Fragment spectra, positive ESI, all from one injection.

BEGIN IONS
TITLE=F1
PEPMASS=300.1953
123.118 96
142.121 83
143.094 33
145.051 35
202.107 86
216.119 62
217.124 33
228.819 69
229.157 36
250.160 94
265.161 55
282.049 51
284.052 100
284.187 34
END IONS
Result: By mass alone: 123.118 C9H15+. No formula scored well. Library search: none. Retention 14.3 min.

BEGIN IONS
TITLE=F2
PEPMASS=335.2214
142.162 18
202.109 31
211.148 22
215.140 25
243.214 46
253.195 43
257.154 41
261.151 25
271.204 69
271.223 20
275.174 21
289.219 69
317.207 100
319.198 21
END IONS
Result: Losses from the precursor: CH2O2 to 289.219. No formula scored well. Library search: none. Retention 14.2 min.

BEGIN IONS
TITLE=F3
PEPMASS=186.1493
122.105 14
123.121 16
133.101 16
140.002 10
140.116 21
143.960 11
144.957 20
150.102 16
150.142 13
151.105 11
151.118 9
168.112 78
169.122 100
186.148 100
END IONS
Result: Losses from the precursor: NH3 to 169.122. Assigned ions: 169.122 C10H17O2+, 133.101 C10H13+. Tentative composition C10H20NO2+. Retention 14.1 min.

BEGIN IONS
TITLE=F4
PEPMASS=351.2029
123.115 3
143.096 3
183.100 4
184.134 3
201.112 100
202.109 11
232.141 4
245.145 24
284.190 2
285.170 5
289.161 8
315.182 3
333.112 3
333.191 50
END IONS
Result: Losses from the precursor: H2O to 333.191. Ranked ion formulas (unconfirmed): C17H27N4O4+, score 0.26. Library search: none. Retention 14.2 min.

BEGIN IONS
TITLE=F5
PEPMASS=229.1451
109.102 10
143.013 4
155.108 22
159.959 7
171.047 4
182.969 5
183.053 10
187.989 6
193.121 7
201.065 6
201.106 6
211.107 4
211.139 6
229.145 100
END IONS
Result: By mass alone: 109.102 C8H13+. No formula scored well. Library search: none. Retention 14.1 min.

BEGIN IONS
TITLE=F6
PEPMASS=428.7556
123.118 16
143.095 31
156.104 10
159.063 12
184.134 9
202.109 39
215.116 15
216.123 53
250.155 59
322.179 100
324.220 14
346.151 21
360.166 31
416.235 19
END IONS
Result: By mass alone: 156.104 C8H14NO2+, 123.118 C9H15+. No formula scored well. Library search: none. Retention 14.3 min.

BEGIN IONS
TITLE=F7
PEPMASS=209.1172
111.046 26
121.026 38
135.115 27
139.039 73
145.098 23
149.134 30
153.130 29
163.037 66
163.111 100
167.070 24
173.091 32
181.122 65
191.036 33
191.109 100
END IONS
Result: Losses from the precursor: CO to 181.122, C3H6 to 167.070, CH2O2 to 163.111. Ranked ion formulas (unconfirmed): C12H17O3+, score 0.89. The first would be C12H16O3 as [M+H]+. Assuming C12H17O3+: fragment formulas: 191.109 C12H15O2+, 181.122 C11H17O2+, 163.111 C11H15O+, 139.039 C7H7O3+. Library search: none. Retention 14.5 min.

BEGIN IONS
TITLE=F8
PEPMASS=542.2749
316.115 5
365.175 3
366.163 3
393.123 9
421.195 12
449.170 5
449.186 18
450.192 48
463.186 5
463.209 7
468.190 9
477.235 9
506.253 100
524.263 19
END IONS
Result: Losses from the precursor: H2O to 524.263, 2 H2O to 506.253. No formula scored well. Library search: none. Retention 14.3 min.

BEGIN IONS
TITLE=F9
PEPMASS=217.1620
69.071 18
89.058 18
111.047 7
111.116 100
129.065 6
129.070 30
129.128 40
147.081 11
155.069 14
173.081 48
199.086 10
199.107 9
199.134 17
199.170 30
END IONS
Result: By mass alone: 111.116 C8H15+, 69.071 C5H9+. No formula scored well. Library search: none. Retention 14.1 min.

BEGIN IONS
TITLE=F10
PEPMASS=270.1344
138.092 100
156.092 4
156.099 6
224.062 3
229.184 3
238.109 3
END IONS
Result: Losses from the precursor: C5H8O4 to 138.092. Ranked ion formulas (unconfirmed): C13H20NO5+, score 0.15. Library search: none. Retention 14.3 min.

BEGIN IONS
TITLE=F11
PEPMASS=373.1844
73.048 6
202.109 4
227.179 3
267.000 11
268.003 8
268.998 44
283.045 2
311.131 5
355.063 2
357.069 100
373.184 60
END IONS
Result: Tentative composition C16H30NaO8+. Another ion of the same compound would help confirm this. Much of the strong signal is not assigned to this ion. Retention 14.3 min.

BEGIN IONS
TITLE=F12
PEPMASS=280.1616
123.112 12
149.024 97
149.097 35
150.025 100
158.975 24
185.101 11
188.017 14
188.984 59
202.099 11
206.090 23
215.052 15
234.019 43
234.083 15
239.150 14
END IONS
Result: No formula scored well. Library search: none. Retention 13.8 min.

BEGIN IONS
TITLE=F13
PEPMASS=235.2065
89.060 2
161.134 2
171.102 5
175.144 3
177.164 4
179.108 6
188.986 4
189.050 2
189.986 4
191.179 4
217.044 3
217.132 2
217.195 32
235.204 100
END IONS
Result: Losses from the precursor: H2O to 217.195. Tentative composition C16H27O+. (p = 0.76). Retention 13.8 min.
Structure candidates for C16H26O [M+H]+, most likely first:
- CC(C)C1OC2CCCCC2C2=CCCCC21, p=10%
- CCCC1OC2CCCCC2C2=CCCCC21, p=6%
- none of these, p=84%

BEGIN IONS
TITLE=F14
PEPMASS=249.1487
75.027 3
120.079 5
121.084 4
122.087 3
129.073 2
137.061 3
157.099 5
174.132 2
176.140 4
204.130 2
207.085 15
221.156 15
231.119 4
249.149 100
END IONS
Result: Tentative composition C15H21O3+. Retention 14.0 min.

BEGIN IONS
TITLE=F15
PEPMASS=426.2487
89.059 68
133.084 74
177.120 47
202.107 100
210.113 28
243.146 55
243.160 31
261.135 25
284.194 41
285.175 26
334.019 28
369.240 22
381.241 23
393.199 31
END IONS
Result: By mass alone: 89.059 C4H9O2+. Often a marker: 89.059 (polyethylene glycol unit); isomers are possible. No formula scored well. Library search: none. Retention 14.1 min.

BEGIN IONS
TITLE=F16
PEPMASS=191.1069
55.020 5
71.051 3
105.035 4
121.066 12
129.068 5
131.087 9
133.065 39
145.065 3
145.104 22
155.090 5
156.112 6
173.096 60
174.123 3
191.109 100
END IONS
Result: Losses from the precursor: H2O to 173.096, C2H4O2 to 131.087. Tentative composition C12H15O2+. Another ion of the same compound would help confirm this. (p = 0.89). Retention 14.5 min.

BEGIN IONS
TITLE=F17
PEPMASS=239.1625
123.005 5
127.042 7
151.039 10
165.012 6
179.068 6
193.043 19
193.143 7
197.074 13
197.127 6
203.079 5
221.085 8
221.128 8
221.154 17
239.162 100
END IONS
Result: Losses from the precursor: H2O to 221.154. Tentative composition C14H23O3+. A better scan would help confirm this. Retention 14.2 min.

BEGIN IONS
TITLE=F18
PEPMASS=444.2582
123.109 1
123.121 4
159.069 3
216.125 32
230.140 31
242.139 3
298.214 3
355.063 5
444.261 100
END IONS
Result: Ranked ion formulas (unconfirmed): C22H38NO8+, score 0.24. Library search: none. Retention 14.4 min.

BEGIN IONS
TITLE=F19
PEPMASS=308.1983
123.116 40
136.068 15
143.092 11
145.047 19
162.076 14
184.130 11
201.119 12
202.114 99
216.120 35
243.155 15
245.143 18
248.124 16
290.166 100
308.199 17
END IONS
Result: By mass alone: 143.092 C5H11N4O+. No formula scored well. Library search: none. Retention 13.9 min.

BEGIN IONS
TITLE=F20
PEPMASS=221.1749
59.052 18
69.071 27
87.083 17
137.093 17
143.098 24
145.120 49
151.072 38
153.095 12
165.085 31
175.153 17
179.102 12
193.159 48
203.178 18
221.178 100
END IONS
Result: No formula scored well. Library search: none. Retention 14.1 min.

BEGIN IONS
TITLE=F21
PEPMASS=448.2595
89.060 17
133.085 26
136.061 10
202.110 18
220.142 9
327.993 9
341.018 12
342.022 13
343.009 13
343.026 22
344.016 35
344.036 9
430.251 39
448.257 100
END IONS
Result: Losses from the precursor: H2O to 430.251. By mass alone: 89.060 C4H9O2+. Often a marker: 89.060 (polyethylene glycol unit); isomers are possible. No formula scored well. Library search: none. Retention 14.3 min.

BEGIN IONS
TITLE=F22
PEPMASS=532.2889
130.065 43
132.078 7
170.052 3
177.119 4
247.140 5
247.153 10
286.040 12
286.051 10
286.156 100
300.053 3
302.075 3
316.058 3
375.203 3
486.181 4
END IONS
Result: Fragments: 286.156 C16H20N3O2+, 247.140 C9H19N4O4+, 132.078 C4H10N3O2+, 130.065 C9H8N+. Tentative composition C30H38N5O4+. (p = 0.64). Retention 14.0 min.

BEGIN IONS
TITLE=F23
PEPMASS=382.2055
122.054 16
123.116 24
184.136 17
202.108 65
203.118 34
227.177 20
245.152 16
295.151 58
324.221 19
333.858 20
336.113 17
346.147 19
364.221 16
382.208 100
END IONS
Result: No formula scored well. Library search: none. Retention 14.3 min.

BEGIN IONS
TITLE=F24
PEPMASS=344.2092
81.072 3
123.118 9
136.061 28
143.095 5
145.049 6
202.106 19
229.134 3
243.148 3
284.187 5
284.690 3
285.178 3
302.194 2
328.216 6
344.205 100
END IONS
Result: Losses from the precursor: C2H4O2 to 284.187. By mass alone: 123.118 C9H15+. No formula scored well. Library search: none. Retention 13.8 min.

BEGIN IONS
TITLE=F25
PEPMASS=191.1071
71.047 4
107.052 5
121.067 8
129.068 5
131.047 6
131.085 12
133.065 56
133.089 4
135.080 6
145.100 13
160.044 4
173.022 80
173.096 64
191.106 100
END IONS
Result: Losses from the precursor: H2O to 173.096, C2H4O2 to 131.085. Ion C12H15O2+, likely [M+H]+ of C12H14O2; structure open. A better scan would help confirm this. (p = 0.89). Retention 13.9 min.
Structure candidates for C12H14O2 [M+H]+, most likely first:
- 1-phenylhexane-1,5-dione, CC(=O)CCCC(=O)c1ccccc1, p=14%
- none of these, p=86%

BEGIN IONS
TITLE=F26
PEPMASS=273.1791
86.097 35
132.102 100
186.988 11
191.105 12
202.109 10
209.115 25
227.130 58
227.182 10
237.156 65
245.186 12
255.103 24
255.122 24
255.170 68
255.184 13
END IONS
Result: Losses from the precursor: H2O to 255.170, CO to 245.186. By mass alone: 86.097 C5H12N+. Often a marker: 86.097 (leucine or isoleucine immonium); isomers are possible. No formula scored well. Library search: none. Retention 14.1 min.

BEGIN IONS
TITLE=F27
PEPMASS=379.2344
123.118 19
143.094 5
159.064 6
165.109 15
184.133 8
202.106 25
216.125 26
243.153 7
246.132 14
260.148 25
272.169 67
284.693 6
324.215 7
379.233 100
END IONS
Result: By mass alone: 123.118 C9H15+. No formula scored well. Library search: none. Retention 13.8 min.

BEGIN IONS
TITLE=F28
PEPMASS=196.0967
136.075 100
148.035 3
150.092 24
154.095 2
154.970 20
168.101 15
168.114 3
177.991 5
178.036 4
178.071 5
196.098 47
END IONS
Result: Losses from the precursor: CO to 168.101, CH2O2 to 150.092, C2H4O2 to 136.075. Tentative composition C10H14NO3+. Another ion of the same compound would help confirm this. (p = 0.73). Retention 14.1 min.

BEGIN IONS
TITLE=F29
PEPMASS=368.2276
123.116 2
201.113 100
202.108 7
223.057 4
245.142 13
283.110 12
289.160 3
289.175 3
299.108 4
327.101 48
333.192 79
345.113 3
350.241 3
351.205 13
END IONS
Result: Losses from the precursor: NH3 to 351.205, H2O + NH3 to 333.192. No formula scored well. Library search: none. Retention 14.3 min.

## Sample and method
Mass spectrometer: TripleTOF 5600
Run details: method: TripleTOF 5600+ positive, Phenyl-Hexyl nanoLC; run type: pooled QC
Dataset: Untargeted Metabolomics of cell-free extracts from Aspergillus sydowii grown under low- and high-salt conditions
